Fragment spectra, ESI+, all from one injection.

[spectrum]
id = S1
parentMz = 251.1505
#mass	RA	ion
53.0380	11	C4H5+
65.0371	12
70.0651	37	C4H8N+
71.0477	12
72.0797	17
81.9592	13
84.0804	26	C5H10N+
91.0550	17	C7H7+
104.0628	11	C8H8+•
106.0503	19
110.0758	16
115.0616	11
120.0810	28	C8H10N+
129.1042	14
131.0652	14
136.0755	100	C8H10NO+
137.0586	14	C6H7N3O+•
143.1163	13
148.0742	19	C7H8N4+•
155.0561	12	C5H7N4O2+
161.0959	12
163.0507	12	C8H7N2O2+
165.0526	20	C7H7N3O2+•
168.0659	14
182.0806	27	C7H10N4O2+•
204.1398	17
206.0785	17
213.0541	12
ID: Ion formula probably C12H19N4O2+. A better scan would help confirm this. Estimated probability 0.79. RT 8.1 min.

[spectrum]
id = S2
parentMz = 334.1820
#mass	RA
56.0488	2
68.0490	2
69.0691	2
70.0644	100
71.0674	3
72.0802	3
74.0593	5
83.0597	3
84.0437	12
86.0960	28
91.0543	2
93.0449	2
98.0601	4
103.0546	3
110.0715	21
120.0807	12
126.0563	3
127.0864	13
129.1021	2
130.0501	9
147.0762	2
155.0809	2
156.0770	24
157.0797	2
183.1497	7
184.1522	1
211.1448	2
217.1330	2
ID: Small ions: 130.0501 C5H8NO3+, 120.0807 C8H10N+, 110.0715 C5H8N3+, 86.0960 C5H12N+. Often a marker: 110.0715 (histidine immonium), 86.0960 (leucine or isoleucine immonium); isomers are possible. RT 7.9 min.

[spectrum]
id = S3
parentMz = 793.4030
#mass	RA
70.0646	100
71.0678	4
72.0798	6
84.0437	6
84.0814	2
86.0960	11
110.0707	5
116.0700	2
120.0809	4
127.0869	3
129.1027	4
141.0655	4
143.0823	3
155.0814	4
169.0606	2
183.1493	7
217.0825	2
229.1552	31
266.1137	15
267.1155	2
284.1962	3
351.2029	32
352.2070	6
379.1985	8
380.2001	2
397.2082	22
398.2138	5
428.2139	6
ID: Small ions: 110.0707 C5H8N3+, 86.0960 C5H12N+, 70.0646 C4H8N+. Often a marker: 70.0646 (proline immonium); isomers are possible. RT 7.8 min.

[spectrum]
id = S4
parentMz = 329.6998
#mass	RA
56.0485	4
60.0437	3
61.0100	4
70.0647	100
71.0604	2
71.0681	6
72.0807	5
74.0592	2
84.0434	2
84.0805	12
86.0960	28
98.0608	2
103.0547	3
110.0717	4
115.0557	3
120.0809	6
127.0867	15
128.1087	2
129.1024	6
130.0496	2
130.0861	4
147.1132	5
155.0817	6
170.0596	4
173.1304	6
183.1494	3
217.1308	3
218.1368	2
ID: Small ions: 129.1024 C6H13N2O+, 127.0867 C6H11N2O+, 120.0809 C8H10N+, 86.0960 C5H12N+, 84.0805 C5H10N+, 72.0807 C4H10N+, 70.0647 C4H8N+. Often a marker: 86.0960 (leucine or isoleucine immonium), 70.0647 (proline immonium); isomers are possible. RT 7.8 min.

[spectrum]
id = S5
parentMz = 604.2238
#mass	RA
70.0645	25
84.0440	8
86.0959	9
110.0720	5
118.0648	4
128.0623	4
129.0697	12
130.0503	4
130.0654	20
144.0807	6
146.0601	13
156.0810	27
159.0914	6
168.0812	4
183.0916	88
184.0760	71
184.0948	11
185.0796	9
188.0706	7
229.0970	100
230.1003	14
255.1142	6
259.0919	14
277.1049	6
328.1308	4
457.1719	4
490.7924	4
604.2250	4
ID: Small ions: 159.0914 C10H11N2+, 156.0810 C11H10N+, 144.0807 C10H10N+, 130.0654 C9H8N+, 129.0697 C10H9+, 86.0959 C5H12N+, 84.0440 C4H6NO+, 70.0645 C4H8N+. Often a marker: 130.0654 (indole methylene), 70.0645 (proline immonium); isomers are possible. RT 8.3 min.

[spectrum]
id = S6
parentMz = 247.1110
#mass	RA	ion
56.9636	8
69.0689	7
70.0652	100	C4H8N+
72.0636	13
79.9806	11
80.0494	12	C5H6N+
83.0582	9
86.0960	25	C5H12N+
95.0608	17	C5H7N2+
100.0761	7	C5H10NO+
120.0800	15	C8H10N+
128.0578	13
128.0718	7
130.0631	15
132.0937	6
135.0151	7
150.0625	9
160.0069	11	C5H6NO3S+
168.0571	11
172.0879	12
182.0998	9
187.0496	10
188.0262	7
ID: Ion C10H19N2O3S+, likely [M+H]+ of C10H18N2O3S; structure open. A better scan would help confirm this. Estimated probability 0.74. RT 7.9 min.

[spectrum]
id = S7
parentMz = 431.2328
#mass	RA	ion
70.0646	100	C4H8N+
71.0680	5
72.0805	4	C4H10N+
84.0443	3
84.0801	4
86.0960	26	C5H12N+
87.0988	2
104.0524	1
110.0712	1
116.0713	1
120.0821	2
127.0858	2
129.1028	2
141.1025	2
148.0596	1
150.0586	2
155.0806	2
157.1339	13	C8H17N2O+
167.0817	2
173.1281	1
185.1280	3
186.1245	2
215.1388	1
247.1113	74	C10H19N2O3S+
248.1136	8
249.1067	2
284.1239	2
372.2605	1
ID: Tentatively CSCCC(NC(=O)C1CCCN1C(=O)C(CC(C)C)NC(=O)C(C)N)C(=O)O or a related isomer (C19H34N4O5S, [M+H]+). Class: Polypeptides. Estimated probability 0.52. RT 7.8 min.
Possible structures for C19H34N4O5S [M+H]+ (probability): CCC(C)C(NC(=O)C(C)N)C(=O)N1CCCC1C(=O)NC(CCSC)C(=O)O (0.26); CSCCC(NC(=O)C1CCCN1C(=O)C(CC(C)C)NC(=O)C(C)N)C(=O)O (0.16); not listed (0.58)

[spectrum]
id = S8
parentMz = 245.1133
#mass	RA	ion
67.0557	17
70.0647	100	C4H8N+
71.0691	21
73.0824	21
86.0994	24
91.0533	23
98.0608	35	C5H8NO+
110.0439	15	C2H8NO4+
120.0811	22	C8H10N+
127.0548	20
129.1042	15
130.0397	20
134.0320	16
153.0471	13
153.0782	14	C8H11NO2+•
159.0685	9
168.0774	16	C9H12O3+•
174.1268	5
190.1248	10
ID: Ion C10H17N2O5+, likely [M+H]+ of C10H16N2O5; structure open. A better scan would help confirm this. Estimated probability 0.74. RT 8.2 min.
Possible structures for C10H16N2O5 [M+H]+ (probability): Prolylglutamic acid, O=C(O)CCC(NC(=O)C1CCCN1)C(=O)O (0.12); not listed (0.88)

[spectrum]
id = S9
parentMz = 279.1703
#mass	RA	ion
70.0642	2
77.0377	2
86.0961	33	C5H12N+
87.1000	1
91.0553	2
93.0692	4
103.0545	22	C8H7+
104.0573	2
105.0446	2
120.0811	100	C8H10N+
121.0845	11
132.1018	2
144.0813	1
166.0869	2
ID: Tentatively H-Phe-Leu-OH, CC(C)CC(NC(=O)C(N)Cc1ccccc1)C(=O)O or a related isomer (C15H22N2O3, [M+H]+). Estimated probability 0.54. RT 8.0 min.

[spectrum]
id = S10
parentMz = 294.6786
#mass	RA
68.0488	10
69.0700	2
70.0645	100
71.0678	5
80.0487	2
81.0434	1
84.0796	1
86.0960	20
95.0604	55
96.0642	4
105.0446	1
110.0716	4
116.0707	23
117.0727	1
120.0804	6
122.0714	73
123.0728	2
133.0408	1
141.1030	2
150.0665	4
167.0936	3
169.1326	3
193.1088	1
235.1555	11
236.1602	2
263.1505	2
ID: Small ions: 86.0960 C5H12N+, 70.0645 C4H8N+. Often a marker: 86.0960 (leucine or isoleucine immonium), 70.0645 (proline immonium); isomers are possible. RT 8.4 min.

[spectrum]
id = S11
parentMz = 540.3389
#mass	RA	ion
69.0692	3
70.0645	100	C4H8N+
71.0675	3
72.0802	1
84.0437	3
84.0814	2
86.0962	40	C5H12N+
87.0991	1
98.0599	14	C5H8NO+
120.0667	2
120.0832	2
126.0546	11	C6H8NO2+
155.0824	3
183.1495	30	C10H19N2O+
184.1530	3
187.1089	2
195.1129	2
211.1441	38	C11H19N2O2+
212.1480	6
229.1546	3
308.1962	7	C16H26N3O3+
330.2014	8	C15H28N3O5+
331.2042	2
421.2814	1
427.2547	40	C20H35N4O6+
428.2591	7
429.2599	1
540.3391	6	C26H46N5O7+ (precursor)
ID: Tentatively CCC(C)C(N)C(=O)N1CCCC1C(=O)N1CCCC1C(=O)NC(CC(C)C)C(=O)NC(C(=O)O)C(C)O or a related isomer (C26H45N5O7, [M+H]+). Class: Polypeptides. Estimated probability 0.52. RT 8.2 min.
Possible structures for C26H45N5O7 [M+H]+ (probability): CCC(C)C(N)C(=O)N1CCCC1C(=O)N1CCCC1C(=O)NC(CC(C)C)C(=O)NC(C(=O)O)C(C)O (0.28); CCC(C)C(N)C(=O)N1CCCC1C(=O)N1CCCC1C(=O)NC(C(=O)NC(C(=O)O)C(C)O)C(C)CC (in silico) (0.03); CC(C)CC(N)C(=O)N1CCCC1C(=O)N1CCCC1C(=O)NC(CC(C)C)C(=O)NC(C(=O)O)C(C)O (in silico) (0.03); not listed (0.66)

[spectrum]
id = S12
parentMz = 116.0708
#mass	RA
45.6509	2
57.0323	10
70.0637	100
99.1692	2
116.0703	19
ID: Ion formula C5H10NO2+; adduct and structure open. A better scan would help confirm this. RT 8.1 min.

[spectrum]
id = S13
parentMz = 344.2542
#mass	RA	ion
55.0546	1
69.0692	4	C5H9+
70.0647	18	C4H8N+
71.0681	3
72.0802	6	C4H10N+
84.0803	2
86.0961	100	C5H12N+
87.0996	5
116.0704	1
120.0803	2
185.1657	4
199.1811	27	C11H23N2O+
200.1838	2
215.1398	1
227.1754	1
229.1550	1
230.1593	3
231.1700	4	C11H23N2O3+
243.1341	2
ID: Tentatively Leu-Ile-Val, CCC(C)C(NC(=O)C(N)CC(C)C)C(=O)NC(C(=O)O)C(C)C or a related isomer (C17H33N3O4, [M+H]+). Estimated probability 0.52. RT 8.2 min.
Possible structures for C17H33N3O4 [M+H]+ (probability): Ile-Ile-Val, CCC(C)C(N)C(=O)NC(C(=O)NC(C(=O)O)C(C)C)C(C)CC (0.18); Leu-Ile-Val, CCC(C)C(NC(=O)C(N)CC(C)C)C(=O)NC(C(=O)O)C(C)C (0.07); Ile-Leu-Val, CCC(C)C(N)C(=O)NC(CC(C)C)C(=O)NC(C(=O)O)C(C)C (0.07); Leu-Leu-Val, CC(C)CC(N)C(=O)NC(CC(C)C)C(=O)NC(C(=O)O)C(C)C (0.05); not listed (0.63)

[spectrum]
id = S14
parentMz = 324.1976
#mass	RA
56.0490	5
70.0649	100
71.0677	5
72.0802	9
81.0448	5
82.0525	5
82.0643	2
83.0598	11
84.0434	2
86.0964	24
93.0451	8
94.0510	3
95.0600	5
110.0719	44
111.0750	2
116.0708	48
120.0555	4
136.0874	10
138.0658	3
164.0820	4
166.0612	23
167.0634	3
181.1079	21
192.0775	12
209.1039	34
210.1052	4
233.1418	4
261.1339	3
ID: Small ions: 116.0708 C5H10NO2+, 95.0600 C5H7N2+, 93.0451 C5H5N2+, 86.0964 C5H12N+, 83.0598 C4H7N2+, 81.0448 C4H5N2+, 72.0802 C4H10N+, 70.0649 C4H8N+, 56.0490 C3H6N+. Often a marker: 86.0964 (leucine or isoleucine immonium), 70.0649 (proline immonium); isomers are possible. RT 8.3 min.

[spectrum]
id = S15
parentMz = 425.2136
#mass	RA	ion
56.0490	8	C3H6N+
61.0098	10
70.0649	100	C4H8N+
72.0800	5	C4H10N+
74.0595	20	C3H8NO+
84.0446	16	C4H6NO+
84.0806	22	C5H10N+
86.0966	15	C5H12N+
102.0546	12	C4H8NO2+
104.0528	13
110.0713	5	C5H8N3+
116.0723	5
120.0809	19	C8H10N+
128.1074	9	C7H14NO+
129.1026	18	C6H13N2O+
140.0710	9	C7H10NO2+
155.0819	6	C7H11N2O2+
167.0819	10	C8H11N2O2+
185.0924	10	C8H13N2O3+
195.1140	4
203.1028	10	C8H15N2O4+
215.1386	19	C10H19N2O3+
217.1331	9	C13H17N2O+
226.1549	11	C11H20N3O2+
231.0978	7	C9H15N2O5+
233.0951	6
244.1668	11
248.1599	4	C10H22N3O4+
ID: Ion formula probably C18H29N6O6+. The call may need more than this one scan. Estimated probability 0.56. RT 7.8 min.
Possible structures for C18H28N6O6 [M+H]+ (probability): Ser-Arg-Tyr, NC(N)=NCCCC(NC(=O)C(N)CO)C(=O)NC(Cc1ccc(O)cc1)C(=O)O (0.22); not listed (0.78)

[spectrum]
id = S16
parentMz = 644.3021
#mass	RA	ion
70.0645	100	C4H8N+
71.0682	5
72.0803	7	C4H10N+
84.0442	11	C4H6NO+
86.0955	9	C5H12N+
88.0389	5	C3H6NO2+
97.0761	8	C5H9N2+
101.0714	6	C4H9N2O+
125.0710	25	C6H9N2O+
130.0653	20	C9H8N+
132.0805	19	C9H10N+
159.0917	55	C10H11N2+
160.0960	5
170.0597	13	C11H8NO+
183.1128	4	C9H15N2O2+
211.1226	5	C14H15N2+
228.1346	5	C10H18N3O3+
229.1176	5	C10H17N2O4+
229.1544	9	C11H21N2O3+
244.0925	11	C9H14N3O5+
246.1464	6	C11H16N7+
256.1441	32	C15H18N3O+
284.1390	27	C16H18N3O2+
399.1661	14
416.1912	5	C19H30NO9+
527.2260	9
547.2520	5	C25H35N6O8+
644.3016	34	C30H42N7O9+ (precursor)
ID: Ion C30H42N7O9+, likely [M+H]+ of C30H41N7O9; structure open. Estimated probability 0.88. RT 8.0 min.
Possible structures for C30H41N7O9 [M+H]+ (probability): CC(C)C(NC(=O)C(CCC(N)=O)NC(=O)C(CC(=O)O)NC(=O)C(Cc1c[nH]c2ccccc12)NC(=O)C1CCCN1)C(=O)O (in silico) (0.19); not listed (0.81)

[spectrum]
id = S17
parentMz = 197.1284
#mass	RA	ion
56.0553	10
69.0440	11	C3H5N2+
70.0642	100	C4H8N+
72.0795	6
81.0452	13	C4H5N2+
81.0538	16
98.0611	15	C5H8NO+
122.0857	8
130.0646	11	C9H8N+
149.1063	9
150.1115	13
152.0577	9
169.1317	9
179.1173	8	C10H15N2O+
197.1291	23	C10H17N2O2+ (precursor)
ID: Ion formula probably C10H17N2O2+. Estimated probability 0.61. RT 7.9 min.

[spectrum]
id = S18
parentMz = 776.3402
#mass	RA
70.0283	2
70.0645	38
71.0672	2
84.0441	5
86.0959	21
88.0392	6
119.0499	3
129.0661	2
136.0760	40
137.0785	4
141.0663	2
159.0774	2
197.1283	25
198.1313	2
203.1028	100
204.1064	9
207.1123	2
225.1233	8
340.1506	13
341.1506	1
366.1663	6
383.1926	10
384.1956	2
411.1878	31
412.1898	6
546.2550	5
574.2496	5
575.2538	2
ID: Small ions: 136.0760 C8H10NO+, 88.0392 C3H6NO2+, 86.0959 C5H12N+, 84.0441 C4H6NO+. Often a marker: 136.0760 (tyrosine immonium), 86.0959 (leucine or isoleucine immonium); isomers are possible. RT 8.3 min.

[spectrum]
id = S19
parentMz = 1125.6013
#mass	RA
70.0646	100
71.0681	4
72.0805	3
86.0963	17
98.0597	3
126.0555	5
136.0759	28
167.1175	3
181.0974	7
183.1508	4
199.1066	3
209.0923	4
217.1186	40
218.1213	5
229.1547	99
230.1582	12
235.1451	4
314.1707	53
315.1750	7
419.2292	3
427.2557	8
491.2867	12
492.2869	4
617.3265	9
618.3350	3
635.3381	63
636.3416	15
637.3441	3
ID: Small ions: 136.0759 C8H10NO+, 126.0555 C6H8NO2+, 86.0963 C5H12N+, 70.0646 C4H8N+. Often a marker: 136.0759 (tyrosine immonium), 86.0963 (leucine or isoleucine immonium), 70.0646 (proline immonium); isomers are possible. RT 8.3 min.

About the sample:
Sample origin: Pseudomonas aeruginosa
MS platform: timsTOF Pro
Preparation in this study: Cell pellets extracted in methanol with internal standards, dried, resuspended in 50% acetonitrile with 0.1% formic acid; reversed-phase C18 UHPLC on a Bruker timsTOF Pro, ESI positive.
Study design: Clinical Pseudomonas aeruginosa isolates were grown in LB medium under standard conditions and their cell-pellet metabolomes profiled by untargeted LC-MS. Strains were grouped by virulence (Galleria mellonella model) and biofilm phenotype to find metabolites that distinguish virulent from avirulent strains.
Time: grown to OD600 about 2
Material: bacterial cell pellet
Method: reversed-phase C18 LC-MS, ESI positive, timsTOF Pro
Medium: LB medium
Strain: isolate ESP046
Extract: methanol
Dataset: Pseudomonas aeruginosa clinical isolates
